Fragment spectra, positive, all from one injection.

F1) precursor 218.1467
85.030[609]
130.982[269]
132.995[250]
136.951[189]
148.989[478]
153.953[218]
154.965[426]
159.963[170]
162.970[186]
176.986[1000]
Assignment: Unknown. It comes off at 211 s.

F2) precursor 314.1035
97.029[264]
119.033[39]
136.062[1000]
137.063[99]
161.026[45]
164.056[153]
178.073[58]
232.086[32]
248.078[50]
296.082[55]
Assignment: Candidate ion formulas, none certain: C9H20N3O7S+ (90% of fragment height). It comes off at 266 s.

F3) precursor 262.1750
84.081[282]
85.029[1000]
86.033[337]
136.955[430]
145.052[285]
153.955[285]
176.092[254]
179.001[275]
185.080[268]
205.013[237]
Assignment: Low-mass fragments fit 85.029 C4H5O2+, 84.081 C5H10N+. It comes off at 280 s.
